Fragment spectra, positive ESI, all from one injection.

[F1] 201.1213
86.097 5 C5H12N+
87.101 1
114.035 1
114.060 1
114.090 2 C6H12NO+
116.026 1
128.105 2 C7H14NO+
138.097 1
153.110 1
155.117 1
156.086 1
156.139 1
171.115 2
172.111 1
173.084 1
173.128 26 C8H17N2O2+
174.129 3
175.121 1
179.119 1
183.036 1
183.104 4
201.122 100 C9H17N2O3+ precursor
-> C9H17N2O3+; most likely C9H16N2O3 as [M+H]+. No structure assigned. Class: Carboxylic acids and derivatives. This scan alone may not settle the call. Estimated probability 0.88. Observed at 47 s.
Ranked candidates for C9H16N2O3 [M+H]+: CC(C)CC1N=C(O)C(CO)N=C1O (30%); Cyclo-(Ile-Ser), CCC(C)C1NC(=O)C(CO)NC1=O (24%); none of these (46%)

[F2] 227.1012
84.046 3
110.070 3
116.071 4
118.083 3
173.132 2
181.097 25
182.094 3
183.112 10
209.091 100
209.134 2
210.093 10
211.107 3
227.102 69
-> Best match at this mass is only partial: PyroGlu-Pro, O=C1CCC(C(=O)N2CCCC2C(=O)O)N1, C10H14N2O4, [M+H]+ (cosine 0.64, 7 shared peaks). Formula candidates: C10H15N2O4+ 0.94. If right, neutral C10H14N2O4, [M+H]+. If C10H15N2O4+: assigned ions: 209.091 C10H13N2O3+, 183.112 C9H15N2O2+, 181.097 C9H13N2O2+, 116.071 C5H10NO2+. Precursor loses H2O to 209.091, CO2 to 183.112, CH2O2 to 181.097. Observed at 49 s.

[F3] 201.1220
85.040 1 C3H5N2O+
90.059 1
114.089 1 C6H12NO+
115.082 1
117.059 1
121.029 1
126.091 2 C7H12NO+
128.111 2
132.099 1
141.100 1
143.080 1 C6H11N2O2+
153.101 1 C8H13N2O+
154.092 1
155.119 3 C8H15N2O+
172.081 1
173.077 2
173.128 15 C8H17N2O2+
174.129 4
183.087 1
183.115 2 C9H15N2O2+
184.055 1
201.122 100 C9H17N2O3+ precursor
-> Tentative composition C9H17N2O3+. Estimated probability 0.80. Observed at 50 s.
Ranked candidates for C9H16N2O3 [M+H]+: CC(C)CC1N=C(O)C(CO)N=C1O (14%); Cyclo-(Ile-Ser), CCC(C)C1NC(=O)C(CO)NC1=O (3%); none of these (83%)

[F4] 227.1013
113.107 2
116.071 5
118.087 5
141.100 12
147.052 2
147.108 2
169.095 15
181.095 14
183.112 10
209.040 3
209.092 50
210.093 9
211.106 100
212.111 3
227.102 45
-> Tentative composition C10H15N2O4+. Observed at 53 s.

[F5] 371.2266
84.079 1 C5H10N+
86.100 1
127.087 1 C6H11N2O+
129.063 1
129.101 5 C6H13N2O+
130.086 5 C6H12NO2+
147.110 6
148.117 1
155.084 2 C12H11+
169.134 2 C9H17N2O+
173.089 1
187.104 2
197.127 17 C10H17N2O2+
215.138 2 C10H19N2O3+
229.113 1
243.161 1
258.144 1 C11H20N3O4+
260.196 2 C12H26N3O3+
268.156 2 C14H22NO4+
270.173 1
326.211 1
371.226 100 C17H31N4O5+ precursor
-> C17H31N4O5+; most likely C17H30N4O5 as [M+H]+. No structure assigned. Estimated probability 0.78. Observed at 54 s.
Ranked candidates for C17H30N4O5 [M+H]+: Pyroglutamylisoleucyllysine, CCC(C)C(NC(=O)C1CCC(=O)N1)C(=O)NC(CCCCN)C(=O)O (11%); PyroGlu-Leu-Lys, CC(C)CC(NC(=O)C1CCC(=O)N1)C(=O)NC(CCCCN)C(=O)O (11%); none of these (78%)

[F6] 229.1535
85.038 2 C3H5N2O+
86.095 16 C5H12N+
113.107 3 C6H13N2+
116.070 41 C5H10NO2+
118.085 3 C5H12NO2+
130.052 4
141.100 5
142.104 2
157.134 2 C8H17N2O+
169.095 5 C8H13N2O2+
169.991 2
181.084 2
182.087 2
183.091 6
183.111 19 C9H15N2O2+
184.111 6
185.170 3
196.101 2
211.051 3
211.108 43
212.112 11
229.154 100 C11H21N2O3+ precursor
-> Tentative composition C11H21N2O3+. Class: Carboxylic acids and derivatives. Estimated probability 0.69. Observed at 63 s.
Ranked candidates for C11H20N2O3 [M+H]+: H-Ile-Pro-OH, CCC(C)C(N)C(=O)N1CCCC1C(=O)O (12%); Leucylproline, CC(C)CC(N)C(=O)N1CCCC1C(=O)O (11%); none of these (77%)

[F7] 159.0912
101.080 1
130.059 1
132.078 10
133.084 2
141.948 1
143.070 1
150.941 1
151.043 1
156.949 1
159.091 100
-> Tentative composition C10H11N2+. Observed at 63 s.

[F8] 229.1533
86.096 19 C5H12N+
96.078 3
110.069 2
116.070 52 C5H10NO2+
117.074 3
118.084 4
129.098 3
171.155 2
173.115 2
175.115 2
181.091 4
183.113 30 C9H15N2O2+
184.109 3
185.137 2
211.059 2
211.107 36
212.110 4
213.092 2
213.163 5
217.009 2
227.099 4
229.152 100 C11H21N2O3+ precursor
-> C11H21N2O3+; most likely C11H20N2O3 as [M+H]+. No structure assigned. Class: Carboxylic acids and derivatives. This scan alone may not settle the call. Estimated probability 0.90. Observed at 65 s.
Ranked candidates for C11H20N2O3 [M+H]+: Leucylproline, CC(C)CC(N)C(=O)N1CCCC1C(=O)O (27%); H-Ile-Pro-OH, CCC(C)C(N)C(=O)N1CCCC1C(=O)O (14%); none of these (59%)

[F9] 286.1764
115.085 2
127.088 20
128.088 3
155.082 48 C7H11N2O2+
156.086 6
164.094 2
171.114 3 C8H15N2O2+
174.079 4
183.117 3
211.110 3
212.121 2
219.069 2
229.155 30 C11H21N2O3+
230.154 3
240.169 4 C12H22N3O2+
241.157 2
249.789 2
257.142 2
268.163 9 C13H22N3O3+
269.132 2
269.161 3
286.178 100 C13H24N3O4+ precursor
-> C13H24N3O4+; most likely C13H23N3O4 as [M+H]+. No structure assigned. Class: Carboxylic acids and derivatives. This scan alone may not settle the call. Estimated probability 0.93. Observed at 67 s.
Ranked candidates for C13H23N3O4 [M+H]+: Gly-Leu-Pro, CC(C)CC(NC(=O)CN)C(=O)N1CCCC1C(=O)O (15%); Gly-Ile-Pro, CCC(C)C(NC(=O)CN)C(=O)N1CCCC1C(=O)O (6%); none of these (79%)

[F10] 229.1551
84.041 4
86.098 12 C5H12N+
101.074 2
102.057 2
113.108 5 C6H13N2+
116.071 54 C5H10NO2+
118.084 8
135.058 2
141.102 5 C7H13N2O+
152.072 2 C8H10NO2+
158.115 2
169.101 5
183.114 39 C9H15N2O2+
184.113 3
185.119 2
185.170 3
186.154 2
201.123 3 C9H17N2O3+
211.107 38
211.153 2
212.112 6
229.154 100 C11H21N2O3+ precursor
-> Tentative composition C11H21N2O3+. Class: Carboxylic acids and derivatives. Estimated probability 0.69. Observed at 68 s.
Ranked candidates for C11H20N2O3 [M+H]+: H-Ile-Pro-OH, CCC(C)C(N)C(=O)N1CCCC1C(=O)O (12%); Leucylproline, CC(C)CC(N)C(=O)N1CCCC1C(=O)O (11%); none of these (77%)

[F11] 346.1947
86.097 85 C5H12N+
118.087 87 C5H12NO2+
129.107 25
130.092 17
147.112 30 C6H15N2O2+
173.129 33 C8H17N2O2+
175.105 13
183.112 79 C9H15N2O2+
187.144 46 C9H19N2O2+
201.120 100
211.110 16
215.138 63 C10H19N2O3+
217.083 38
229.119 100 C10H17N2O4+
244.133 36
244.165 20 C11H22N3O3+
262.141 44
310.179 24 C15H24N3O4+
328.188 66 C15H26N3O5+
329.165 14
344.185 22
346.195 45 C15H28N3O6+ precursor
-> Tentative composition C15H28N3O6+. Estimated probability 0.57. Observed at 69 s.
Ranked candidates for C15H27N3O6 [M+H]+: Leu-Asp-Val, CC(C)CC(N)C(=O)NC(CC(=O)O)C(=O)NC(C(=O)O)C(C)C (19%); Asp-Leu-Val, CC(C)CC(NC(=O)C(N)CC(=O)O)C(=O)NC(C(=O)O)C(C)C (7%); Asp-Ile-Val, CCC(C)C(NC(=O)C(N)CC(=O)O)C(=O)NC(C(=O)O)C(C)C (6%); Ile-Asp-Val, CCC(C)C(N)C(=O)NC(CC(=O)O)C(=O)NC(C(=O)O)C(C)C (5%); none of these (63%)

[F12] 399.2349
102.058 2
115.082 3
116.069 2 C5H10NO2+
148.063 7
158.093 8 C6H12N3O2+
161.105 2
173.092 4 C7H13N2O3+
175.119 7 C6H15N4O2+
183.144 2
188.071 21 C11H10NO2+
197.129 12 C10H17N2O2+
205.095 14
206.068 2 C8H8N5O2+
206.100 3
230.112 7 C9H16N3O4+
230.150 3 C10H20N3O3+
231.090 2
249.104 2
332.140 7
382.199 2
397.229 3
399.233 100
-> Tentative composition C17H31N6O5+. This spectrum alone may not be enough to confirm it. Estimated probability 0.60. Observed at 69 s.

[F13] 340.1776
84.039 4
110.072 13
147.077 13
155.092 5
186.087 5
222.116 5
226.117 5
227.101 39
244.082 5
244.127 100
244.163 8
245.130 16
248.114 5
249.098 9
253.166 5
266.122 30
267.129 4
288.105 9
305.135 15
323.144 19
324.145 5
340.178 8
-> Tentative composition C18H22N5O2+. This scan alone may not settle the call. Much of the strong signal is not assigned to this ion. Observed at 70 s.

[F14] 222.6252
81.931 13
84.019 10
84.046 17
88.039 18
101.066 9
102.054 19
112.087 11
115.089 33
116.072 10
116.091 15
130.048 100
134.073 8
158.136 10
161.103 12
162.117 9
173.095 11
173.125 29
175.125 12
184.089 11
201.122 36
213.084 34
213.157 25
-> Unassigned. Observed at 70 s.

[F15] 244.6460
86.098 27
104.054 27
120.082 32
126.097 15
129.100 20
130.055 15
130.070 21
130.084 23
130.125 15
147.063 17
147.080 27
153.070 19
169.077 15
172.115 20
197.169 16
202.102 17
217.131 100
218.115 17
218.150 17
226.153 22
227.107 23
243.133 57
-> No confident match or formula. Observed at 72 s.

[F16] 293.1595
86.091 2
118.087 3 C5H12NO2+
124.086 2 C6H10N3+
129.100 7
134.070 2 C7H8N3+
137.106 3 C8H13N2+
139.125 2
201.101 2 C12H13N2O+
202.137 2
204.146 5
215.126 4
219.159 36 C12H19N4+
220.154 2
221.170 8
240.127 3
247.099 3
247.154 25 C13H19N4O+
248.156 4
249.171 2 C13H21N4O+
265.165 5 C13H21N4O2+
275.151 10 C14H19N4O2+
293.158 100 C14H21N4O3+ precursor
-> Tentative composition C14H21N4O3+. This scan alone may not settle the call. Estimated probability 0.75. Observed at 74 s.

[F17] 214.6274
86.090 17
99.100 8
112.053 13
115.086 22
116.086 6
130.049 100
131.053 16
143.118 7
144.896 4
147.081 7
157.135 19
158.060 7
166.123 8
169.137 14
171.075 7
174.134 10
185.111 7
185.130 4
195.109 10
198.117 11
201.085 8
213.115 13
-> Unassigned. Observed at 75 s.

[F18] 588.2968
174.086 8
185.053 11
187.107 97 C8H15N2O3+
188.114 10 C6H14N5O2+
202.081 37
244.127 58
245.131 13
259.101 11
268.092 10
285.116 81
286.106 14
286.171 12 C8H24N5O6+
303.127 33
304.130 13
384.183 28
385.171 14
402.197 100
403.198 34
428.250 19
570.291 7 C24H40N7O9+
585.312 9
588.300 73 C24H42N7O10+ precursor
-> Tentative composition C24H42N7O10+. Estimated probability 0.78. Observed at 75 s.

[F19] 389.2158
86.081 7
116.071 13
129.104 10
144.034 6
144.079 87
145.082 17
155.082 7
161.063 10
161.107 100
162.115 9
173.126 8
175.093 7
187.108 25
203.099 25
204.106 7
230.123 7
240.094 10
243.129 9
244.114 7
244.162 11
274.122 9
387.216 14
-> Low-mass fragments fit 129.104 C6H13N2O+, 116.071 C5H10NO2+. Observed at 75 s.

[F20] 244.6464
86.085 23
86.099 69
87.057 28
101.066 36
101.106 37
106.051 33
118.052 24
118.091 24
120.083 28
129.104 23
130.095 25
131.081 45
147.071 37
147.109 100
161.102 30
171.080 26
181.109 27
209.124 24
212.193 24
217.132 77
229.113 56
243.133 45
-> Unknown. Observed at 76 s.

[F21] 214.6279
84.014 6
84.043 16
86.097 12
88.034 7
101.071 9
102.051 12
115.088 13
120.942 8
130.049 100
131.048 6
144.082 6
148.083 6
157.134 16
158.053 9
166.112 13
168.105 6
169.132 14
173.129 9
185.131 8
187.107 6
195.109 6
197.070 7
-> Unknown. Observed at 76 s.

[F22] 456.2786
116.070 4 C5H10NO2+
147.074 5
183.108 8 C4H15N4O4+
187.107 5 C8H15N2O3+
197.129 5 C10H17N2O2+
211.107 17 C10H15N2O3+
212.108 7
215.141 26
227.098 5 C5H15N4O6+
228.135 26 C10H18N3O3+
229.118 33 C10H17N2O4+
229.153 12 C11H21N2O3+
230.109 16
244.128 100
245.130 11
266.122 6
340.176 4
408.232 6
436.222 9
437.231 7
454.269 19
456.278 18 C21H38N5O6+ precursor
-> Tentative composition C21H38N5O6+. Estimated probability 0.66. Observed at 76 s.

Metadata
Source: Staphylococcus epidermidis
Acquired on: maXis
Study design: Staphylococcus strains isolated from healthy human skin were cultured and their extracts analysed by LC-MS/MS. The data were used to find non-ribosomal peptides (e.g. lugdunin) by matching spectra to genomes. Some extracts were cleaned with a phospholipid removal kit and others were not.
Extract: methanol
Setting: healthy human skin isolate
Material: bacterial culture supernatant extract
Medium: Tryptic Soy Broth
Data set: Staphylococcus healthy skin isolates
Repository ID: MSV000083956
